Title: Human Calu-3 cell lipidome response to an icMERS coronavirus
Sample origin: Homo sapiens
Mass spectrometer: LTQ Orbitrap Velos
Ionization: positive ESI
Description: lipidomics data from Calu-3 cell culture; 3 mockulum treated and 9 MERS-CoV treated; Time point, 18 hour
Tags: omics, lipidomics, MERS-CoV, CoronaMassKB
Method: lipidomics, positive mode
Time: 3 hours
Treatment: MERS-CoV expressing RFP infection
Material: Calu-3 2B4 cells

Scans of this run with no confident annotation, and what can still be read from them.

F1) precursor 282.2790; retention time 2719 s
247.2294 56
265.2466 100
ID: The ion is C18H36NO+. This scan alone may not settle the call. Some main peaks are unassigned, so the spectrum may be mixed.

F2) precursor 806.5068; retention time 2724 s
241.0967 9 C14H13N2O2+
370.1768 57
588.3878 100 C35H53N2NaO4+•
589.3954 8 C35H54N2NaO4+
ID: Ion C48H69N3NaO6+, likely [M+Na]+ of C48H69N3O6; structure open. This scan alone may not settle the call. (p = 0.75).
Chance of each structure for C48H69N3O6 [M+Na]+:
0.30 Irganox 3114, CC(C)(C)c1cc(Cn2c(=O)n(Cc3cc(C(C)(C)C)c(O)c(C(C)(C)C)c3)c(=O)n(Cc3cc(C(C)(C)C)c(O)c(C(C)(C)C)c3)c2=O)cc(C(C)(C)C)c1O
0.70 none of these

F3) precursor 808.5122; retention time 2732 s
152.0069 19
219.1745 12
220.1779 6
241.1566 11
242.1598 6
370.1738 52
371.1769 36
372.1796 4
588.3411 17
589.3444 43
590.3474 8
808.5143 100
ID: Ion formula probably C48H69N3NaO6+. What was isolated is the M+2 isotope of that ion. (p = 0.55)

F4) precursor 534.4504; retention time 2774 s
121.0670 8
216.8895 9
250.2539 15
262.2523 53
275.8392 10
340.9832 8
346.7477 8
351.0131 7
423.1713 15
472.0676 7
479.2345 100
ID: The ion is C33H60NO4+. This scan alone may not settle the call. Some main peaks are unassigned, so the spectrum may be mixed.

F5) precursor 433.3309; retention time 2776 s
98.9839 66
149.0233 100 C8H5O3+
208.9530 9
210.9497 13
313.2728 15 C19H37O3+
ID: Ion formula probably C27H45O4+. (p = 0.58).
Chance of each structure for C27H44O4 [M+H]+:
0.16 2-O-decyl 1-O-nonyl benzene-1,2-dicarboxylate, CCCCCCCCCCOC(=O)c1ccccc1C(=O)OCCCCCCCCC
0.84 none of these

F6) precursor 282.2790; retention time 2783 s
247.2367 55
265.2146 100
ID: Ion formula probably C18H36NO+. Some main peaks are unassigned, so the spectrum may be mixed.

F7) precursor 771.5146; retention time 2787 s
120.9661 49
184.0735 9
195.0030 10 C3H9NaO6P+
313.2739 99 C19H37O3+
335.2560 5 C19H36NaO3+
339.2893 100 C21H39O3+
361.2713 10 C21H38NaO3+
433.2326 55 C19H39NaO7P+
459.2485 56 C21H41NaO7P+
ID: Ion formula probably C40H77NaO10P+.

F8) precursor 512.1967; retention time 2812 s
126.0550 8 C6H8NO2+
138.0550 50 C7H8NO2+
144.0656 7 C6H10NO3+
168.0655 32 C8H10NO3+
186.0762 37 C8H12NO4+
204.0867 100 C8H14NO5+
366.1393 9 C14H24NO10+
ID: [M+H-H2O]+ of C20H35NO15; a weak lead is globo-H, CC(=O)NC1C(O)OC(CO)C(O)C1OC1OC(CO)C(O)C(O)C1OC1OC(C)C(O)C(O)C1O or something close to it. (p = 0.52).
Chance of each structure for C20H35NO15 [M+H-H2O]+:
0.31 globo-H, CC(=O)NC1C(O)OC(CO)C(O)C1OC1OC(CO)C(O)C(O)C1OC1OC(C)C(O)C(O)C1O
0.08 Glycan Le-X Trisaccharide, CC(=O)NC1C(O)OC(CO)C(OC2OC(CO)C(O)C(O)C2O)C1OC1OC(C)C(O)C(O)C1O
0.06 Glycan Le-A Trisaccharide, CC(=O)NC1C(O)OC(CO)C(OC2OC(C)C(O)C(O)C2O)C1OC1OC(CO)C(O)C(O)C1O
0.55 none of these

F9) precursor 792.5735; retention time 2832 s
91.0535 4 C7H7+
124.9374 9
184.0733 100 C5H15NO4P+
435.1895 7
437.2034 19
455.2166 9
463.2180 20
481.2254 9
535.4337 4 C33H59O5+
545.1692 5
623.1857 4
658.1046 4
705.4515 5
725.9543 5
ID: Ion C42H83NO10P+, likely [M+H]+ of C42H82NO10P; structure open. Class: Glycerophospholipids. (p = 0.74)

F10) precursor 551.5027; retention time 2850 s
95.0853 32 C7H11+
97.1009 8 C7H13+
109.1011 24 C8H13+
111.1167 4 C8H15+
123.1168 12 C9H15+
125.1327 2 C9H17+
137.1325 7 C10H17+
151.1484 3 C11H19+
165.1640 2 C12H21+
221.2265 5 C16H29+
239.2369 21 C16H31O+
551.5031 100 precursor
ID: The ion is C35H67O4+. (p = 1.00)

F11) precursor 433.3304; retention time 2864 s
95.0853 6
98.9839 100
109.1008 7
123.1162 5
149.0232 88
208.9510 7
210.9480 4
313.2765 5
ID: Ion formula probably C27H45O4+.

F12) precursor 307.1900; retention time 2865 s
149.0234 100 C8H5O3+
ID: Ion C18H27O4+, likely [M+H]+ of C18H26O4; structure open. Class: Benzene and substituted derivatives. (p = 0.77).
Chance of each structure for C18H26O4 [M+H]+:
0.30 Dipentyl phthalate, CCCCCOC(=O)c1ccccc1C(=O)OCCCCC
0.03 2-{[(6-ethyloctyl)oxy]carbonyl}benzoic acid, CCC(CC)CCCCCOC(=O)c1ccccc1C(=O)O
0.03 Monoisodecyl phthalate, CC(C)CCCCCCCOC(=O)c1ccccc1C(=O)O
0.64 none of these

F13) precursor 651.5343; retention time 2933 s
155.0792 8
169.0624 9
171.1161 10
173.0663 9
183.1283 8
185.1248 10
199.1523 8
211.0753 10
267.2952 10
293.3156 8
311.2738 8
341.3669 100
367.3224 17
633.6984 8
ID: The ion is C43H71O4+. This scan alone may not settle the call. Some main peaks are unassigned, so the spectrum may be mixed.

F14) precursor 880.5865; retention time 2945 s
100.9247 5
136.0982 4
141.9382 4
184.0733 100 C5H15NO4P+
264.2736 5
286.9919 15 C9H5NO10+•
310.0553 4 C13H12NO8+
349.7039 4
558.6695 5
703.6743 5
755.2839 5
768.9163 5
801.9191 4
869.4995 5
ID: Ion formula probably C45H87NO13P+. Another ion of the same compound would help confirm this. (p = 0.65)

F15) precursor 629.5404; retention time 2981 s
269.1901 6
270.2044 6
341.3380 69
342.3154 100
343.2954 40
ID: Ion formula probably C41H71O4+. What was isolated is the M+2 isotope of that ion.

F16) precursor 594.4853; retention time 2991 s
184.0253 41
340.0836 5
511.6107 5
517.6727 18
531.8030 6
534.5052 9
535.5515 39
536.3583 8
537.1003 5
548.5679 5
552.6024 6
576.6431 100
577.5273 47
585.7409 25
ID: The ion is C32H69NO6P+. This scan alone may not settle the call.

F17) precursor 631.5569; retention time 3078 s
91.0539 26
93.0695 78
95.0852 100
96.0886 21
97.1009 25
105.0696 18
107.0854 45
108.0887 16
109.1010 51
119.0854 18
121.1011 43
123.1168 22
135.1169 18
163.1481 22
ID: By mass alone: 163.1481 C12H19+, 135.1169 C10H15+, 123.1168 C9H15+, 121.1011 C9H13+, 119.0854 C9H11+, 109.1010 C8H13+, 107.0854 C8H11+, 105.0696 C8H9+, 97.1009 C7H13+, 95.0852 C7H11+, 93.0695 C7H9+, 91.0539 C7H7+. Formula: undetermined. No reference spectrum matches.

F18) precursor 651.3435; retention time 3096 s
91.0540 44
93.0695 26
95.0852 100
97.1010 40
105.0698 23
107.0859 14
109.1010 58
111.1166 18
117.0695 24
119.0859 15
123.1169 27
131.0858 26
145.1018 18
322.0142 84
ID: By mass alone: 145.1018 C11H13+, 131.0858 C10H11+, 123.1169 C9H15+, 119.0859 C9H11+, 117.0695 C9H9+, 111.1166 C8H15+, 109.1010 C8H13+, 107.0859 C8H11+, 105.0698 C8H9+, 97.1010 C7H13+, 95.0852 C7H11+, 93.0695 C7H9+, 91.0540 C7H7+. Formula: undetermined. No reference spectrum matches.

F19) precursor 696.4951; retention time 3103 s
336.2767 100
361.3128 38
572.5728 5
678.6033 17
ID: The ion is C39H71NO7P+. This scan alone may not settle the call.

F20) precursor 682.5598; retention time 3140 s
252.2690 11 C17H34N+
264.2687 100 C18H34N+
282.2794 11 C18H36NO+
504.5146 5 C34H66NO+
ID: Probably HexCer 34:1;O2, C40H77NO8, as [M+H-H2O]+. (p = 0.81)

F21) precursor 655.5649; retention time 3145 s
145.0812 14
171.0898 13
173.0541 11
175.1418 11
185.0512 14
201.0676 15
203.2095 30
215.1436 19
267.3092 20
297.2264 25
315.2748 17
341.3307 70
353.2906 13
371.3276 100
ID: The ion is C43H75O4+. This scan alone may not settle the call.

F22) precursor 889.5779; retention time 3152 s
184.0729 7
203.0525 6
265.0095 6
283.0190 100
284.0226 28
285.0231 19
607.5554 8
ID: Ion formula probably C47H86O13P+. Another ion of the same compound would help confirm this.

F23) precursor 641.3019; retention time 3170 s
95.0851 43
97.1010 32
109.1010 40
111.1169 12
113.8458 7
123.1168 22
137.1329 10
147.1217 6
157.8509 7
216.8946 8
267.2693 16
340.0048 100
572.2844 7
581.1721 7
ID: By mass alone: 137.1329 C10H17+, 123.1168 C9H15+, 111.1169 C8H15+, 109.1010 C8H13+, 97.1010 C7H13+, 95.0851 C7H11+. Formula: undetermined. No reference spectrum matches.

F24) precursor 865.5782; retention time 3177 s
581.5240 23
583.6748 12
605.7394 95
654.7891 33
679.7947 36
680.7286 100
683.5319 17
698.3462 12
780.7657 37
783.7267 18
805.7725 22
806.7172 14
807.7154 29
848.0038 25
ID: Ion formula probably C45H86O13P+. Another ion of the same compound would help confirm this. Some main peaks are unassigned, so the spectrum may be mixed.

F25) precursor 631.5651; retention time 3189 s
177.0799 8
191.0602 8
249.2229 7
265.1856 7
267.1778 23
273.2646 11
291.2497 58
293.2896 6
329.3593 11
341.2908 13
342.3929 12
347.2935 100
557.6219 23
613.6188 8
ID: The ion is C41H75O4+. This scan alone may not settle the call.

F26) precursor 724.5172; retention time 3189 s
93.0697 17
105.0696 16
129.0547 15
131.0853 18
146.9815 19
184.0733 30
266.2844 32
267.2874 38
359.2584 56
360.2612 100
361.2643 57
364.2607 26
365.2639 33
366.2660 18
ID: Ion formula probably C41H73NO7P+. Class: Glycerophospholipids. What was isolated is the M+2 isotope of that ion. (p = 0.88)

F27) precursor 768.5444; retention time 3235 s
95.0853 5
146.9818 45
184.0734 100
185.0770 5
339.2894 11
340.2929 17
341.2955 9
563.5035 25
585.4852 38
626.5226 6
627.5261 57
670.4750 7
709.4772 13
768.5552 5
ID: Ion formula probably C43H77NO8P+. What was isolated is the M+2 isotope of that ion. (p = 0.86)

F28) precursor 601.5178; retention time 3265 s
93.0696 19 C7H9+
95.0852 67 C7H11+
97.1009 24 C7H13+
107.0854 18 C8H11+
109.1010 43 C8H13+
121.1011 40 C9H13+
123.1167 32 C9H15+
135.1169 37 C10H15+
137.1326 13 C10H17+
149.1324 20 C11H17+
163.1481 12 C12H19+
263.2369 19 C18H31O+
265.2521 24 C18H33O+
601.5188 100 precursor
ID: Ion C39H69O4+, likely [M+H-H2O]+ of C39H70O5; structure open. (p = 0.84)

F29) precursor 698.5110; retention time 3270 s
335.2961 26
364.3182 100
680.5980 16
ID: Ion formula probably C39H73NO7P+. This scan alone may not settle the call.
